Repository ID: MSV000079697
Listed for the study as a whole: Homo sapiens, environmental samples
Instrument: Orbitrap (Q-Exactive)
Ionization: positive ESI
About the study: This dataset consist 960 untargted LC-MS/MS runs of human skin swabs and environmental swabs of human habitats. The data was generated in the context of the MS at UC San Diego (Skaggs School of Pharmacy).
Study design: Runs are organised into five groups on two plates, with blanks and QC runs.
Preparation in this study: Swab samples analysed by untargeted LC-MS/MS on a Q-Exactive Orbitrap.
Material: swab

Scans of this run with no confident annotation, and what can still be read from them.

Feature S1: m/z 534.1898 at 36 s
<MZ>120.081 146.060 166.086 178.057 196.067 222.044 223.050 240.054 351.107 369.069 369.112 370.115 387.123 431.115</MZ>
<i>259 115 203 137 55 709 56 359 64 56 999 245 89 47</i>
Fragments with one fitting formula: 120.081 C8H10N+. Candidate ion formulas, none certain: C25H32N3O8S+ 0.16. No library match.

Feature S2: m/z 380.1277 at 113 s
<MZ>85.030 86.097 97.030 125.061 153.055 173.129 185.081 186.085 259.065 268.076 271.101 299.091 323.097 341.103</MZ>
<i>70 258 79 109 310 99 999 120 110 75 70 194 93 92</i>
Fragments with one fitting formula: 173.129 C8H17N2O2+, 153.055 C8H9O3+, 86.097 C5H12N+. No formula scored well. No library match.

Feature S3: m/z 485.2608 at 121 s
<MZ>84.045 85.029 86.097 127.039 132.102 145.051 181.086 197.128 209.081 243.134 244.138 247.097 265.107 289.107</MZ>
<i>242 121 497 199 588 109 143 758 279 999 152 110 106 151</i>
<ion>"C4H6NO+" "C4H5O2+" "C5H12N+" "C6H7O3+" "C6H14NO2+" "C7H5N4+" "C10H13O3+" "C10H17N2O2+" "C11H13O4+" "C11H19N2O4+" "" "C14H15O4+" "C14H17O5+" ""</ion>
Tentative composition C22H37N4O8+. Estimated probability 0.90.

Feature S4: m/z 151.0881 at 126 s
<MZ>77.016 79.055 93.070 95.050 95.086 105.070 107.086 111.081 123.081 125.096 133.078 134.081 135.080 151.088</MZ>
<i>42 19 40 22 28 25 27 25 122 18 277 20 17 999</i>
Tentative composition C6H16O2P+. Estimated probability 0.71.

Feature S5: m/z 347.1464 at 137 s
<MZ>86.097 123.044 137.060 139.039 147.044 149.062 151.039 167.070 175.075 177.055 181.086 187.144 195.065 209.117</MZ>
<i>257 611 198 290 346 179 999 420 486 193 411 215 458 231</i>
Fragments with one fitting formula: 139.039 C7H7O3+, 123.044 C7H7O2+, 86.097 C5H12N+. No formula scored well. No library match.

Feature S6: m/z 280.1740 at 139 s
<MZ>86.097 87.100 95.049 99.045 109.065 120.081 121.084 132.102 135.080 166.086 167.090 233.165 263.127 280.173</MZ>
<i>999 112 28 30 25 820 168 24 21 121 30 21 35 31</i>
Fragments with one fitting formula: 120.081 C8H10N+, 86.097 C5H12N+. No formula scored well. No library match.

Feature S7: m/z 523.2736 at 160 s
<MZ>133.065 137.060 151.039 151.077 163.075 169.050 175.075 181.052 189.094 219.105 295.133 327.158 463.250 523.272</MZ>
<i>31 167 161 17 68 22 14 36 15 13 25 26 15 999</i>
<ion>"C9H9O+" "C8H9O2+" "C8H7O3+" "" "C10H11O2+" "C8H9O4+" "C11H11O2+" "" "" "" "" "" "C20H40NaO10+ loss of C2H4O2" "C22H44NaO12+ (precursor)"</ion>
Ion C22H44NaO12+, likely [M+Na]+ of C22H44O12; structure open. Class: Carboxylic acids and derivatives. This ion alone may not settle the call. Estimated probability 0.90.

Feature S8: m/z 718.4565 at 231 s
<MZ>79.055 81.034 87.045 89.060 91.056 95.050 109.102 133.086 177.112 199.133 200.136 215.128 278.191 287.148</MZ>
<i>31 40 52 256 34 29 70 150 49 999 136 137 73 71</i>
<ion>"" "" "C4H7O2+" "C4H9O2+" "" "" "C8H13+" "C6H13O3+" "C8H17O4+" "C11H19O3+" "" "C11H19O4+" "C20H24N+" "C14H23O6+"</ion>
Tentative composition C33H68NO15+. A better scan would help confirm this. Estimated probability 0.74.

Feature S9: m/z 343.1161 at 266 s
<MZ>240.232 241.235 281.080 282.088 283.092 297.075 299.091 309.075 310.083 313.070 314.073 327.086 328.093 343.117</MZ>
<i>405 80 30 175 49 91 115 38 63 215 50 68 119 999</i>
<ion>"" "" "C17H13O4+ loss of C2H6O2" "C17H14O4+•" "" "C17H13O5+ loss of C2H6O" "C17H15O5+ loss of C2H4O" "C18H13O5+ loss of CH6O" "C18H14O5+•" "C17H13O6+ loss of C2H6" "" "C18H15O6+ loss of CH4" "C18H16O6+•" "C19H19O6+ (precursor)"</ion>
Ion C19H19O6+, likely [M+H]+ of C19H18O6; structure open. Class: Flavonoids. Estimated probability 1.00.
Candidates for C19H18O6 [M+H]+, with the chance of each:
  6% zapotin, COc1cccc(OC)c1-c1cc(=O)c2c(OC)c(OC)ccc2o1
  5% Scutellarein tetramethyl ether, COc1ccc(-c2cc(=O)c3c(OC)c(OC)c(OC)cc3o2)cc1
  4% 7-hydroxy-5-methyl-2-(3,4,5-trimethoxyphenyl)chromen-4-one, COc1cc(-c2cc(=O)c3c(C)cc(O)cc3o2)cc(OC)c1OC
  3% 7,3',4',5'-tetramethoxyflavone, COc1ccc2c(=O)cc(-c3cc(OC)c(OC)c(OC)c3)oc2c1
  82% other

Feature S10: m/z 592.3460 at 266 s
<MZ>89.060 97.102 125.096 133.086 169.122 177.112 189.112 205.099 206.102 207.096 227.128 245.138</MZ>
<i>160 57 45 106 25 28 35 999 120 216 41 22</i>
<ion>"C4H9O2+" "C7H13+" "C8H13O+" "C6H13O3+" "" "" "" "C10H18ClO2+" "" "" "C12H19O4+" ""</ion>
Ion C26H55ClNO11+, likely [M+NH4]+ of C26H51ClO11; structure open. Estimated probability 0.89.
Candidates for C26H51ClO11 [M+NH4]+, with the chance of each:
  21% O=C(CCCCCCCCl)OCCOCCOCCOCCOCCOCCOCCOCCOCCO (in silico)
  79% other

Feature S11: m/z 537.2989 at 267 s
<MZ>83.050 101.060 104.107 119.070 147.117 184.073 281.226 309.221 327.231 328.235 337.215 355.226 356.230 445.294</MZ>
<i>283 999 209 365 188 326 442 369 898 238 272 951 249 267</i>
Candidate ion formulas, none certain: C28H45N2O6S+ 0.51. Under C28H45N2O6S+: fragments: 445.294 C27H41O5+, 327.231 C22H31O2+, 281.226 C21H29+, 147.117 C11H15+, 119.070 C5H11O3+, 104.107 C5H14NO+, 101.060 C5H9O2+, 83.050 C5H7O+. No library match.

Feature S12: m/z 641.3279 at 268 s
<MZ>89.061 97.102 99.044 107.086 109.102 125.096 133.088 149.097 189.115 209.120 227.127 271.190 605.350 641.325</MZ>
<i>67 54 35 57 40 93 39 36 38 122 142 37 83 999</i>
Neutral losses: HCl to 605.350. Fragments with one fitting formula: 149.097 C10H13O+, 125.096 C8H13O+, 109.102 C8H13+, 107.086 C8H11+, 99.044 C5H7O2+, 97.102 C7H13+. No formula scored well. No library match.

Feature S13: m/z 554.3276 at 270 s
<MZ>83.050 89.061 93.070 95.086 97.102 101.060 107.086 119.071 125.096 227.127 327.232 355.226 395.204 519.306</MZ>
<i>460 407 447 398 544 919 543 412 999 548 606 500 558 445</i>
Fragments with one fitting formula: 125.096 C8H13O+, 119.071 C5H11O3+, 107.086 C8H11+, 101.060 C5H9O2+, 97.102 C7H13+, 95.086 C7H11+, 93.070 C7H9+, 83.050 C5H7O+. No formula scored well. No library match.

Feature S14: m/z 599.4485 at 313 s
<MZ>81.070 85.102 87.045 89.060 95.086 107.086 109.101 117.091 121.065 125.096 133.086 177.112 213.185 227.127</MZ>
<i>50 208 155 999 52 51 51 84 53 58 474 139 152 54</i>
Fragments with one fitting formula: 133.086 C6H13O3+, 125.096 C8H13O+, 121.065 C8H9O+, 117.091 C6H13O2+, 109.101 C8H13+, 107.086 C8H11+, 95.086 C7H11+, 89.060 C4H9O2+, 87.045 C4H7O2+, 85.102 C6H13+, 81.070 C6H9+. Candidate ion formulas, none certain: C32H64NaO8+ 0.21. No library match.

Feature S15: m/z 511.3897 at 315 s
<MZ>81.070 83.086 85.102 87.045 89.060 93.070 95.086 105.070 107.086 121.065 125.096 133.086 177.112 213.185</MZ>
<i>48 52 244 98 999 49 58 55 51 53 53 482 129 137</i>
Fragments with one fitting formula: 133.086 C6H13O3+, 125.096 C8H13O+, 121.065 C8H9O+, 107.086 C8H11+, 105.070 C8H9+, 95.086 C7H11+, 89.060 C4H9O2+, 87.045 C4H7O2+, 85.102 C6H13+, 83.086 C6H11+. No formula scored well. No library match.

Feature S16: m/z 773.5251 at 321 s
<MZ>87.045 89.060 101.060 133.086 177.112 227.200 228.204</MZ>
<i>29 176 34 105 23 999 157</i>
<ion>"" "C4H9O2+" "" "C6H13O3+" "" "C14H27O2+" ""</ion>
Likely CCCCCCCCCCCC(=O)OCCOCCOCCOCCOCCOCCOCCOCCOCCOCCOCCOCCOCCO or a close isomer (C38H76O15, [M+H]+). Class: Fatty Acyls. Estimated probability 0.73.
Candidates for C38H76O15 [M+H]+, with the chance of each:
  73% CCCCCCCCCCCC(=O)OCCOCCOCCOCCOCCOCCOCCOCCOCCOCCOCCOCCOCCO
  27% other

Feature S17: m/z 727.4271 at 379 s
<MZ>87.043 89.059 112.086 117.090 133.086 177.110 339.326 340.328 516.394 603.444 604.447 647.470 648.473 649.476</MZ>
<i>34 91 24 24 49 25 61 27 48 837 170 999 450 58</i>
Neutral losses: SO3 to 647.470. Fragments with one fitting formula: 89.059 C4H9O2+. No formula scored well. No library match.

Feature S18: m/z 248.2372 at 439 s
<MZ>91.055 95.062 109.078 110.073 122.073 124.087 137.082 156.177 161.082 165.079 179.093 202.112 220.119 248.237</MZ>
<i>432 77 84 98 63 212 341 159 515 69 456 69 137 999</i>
Fragments with one fitting formula: 91.055 C7H7+. No formula scored well. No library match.
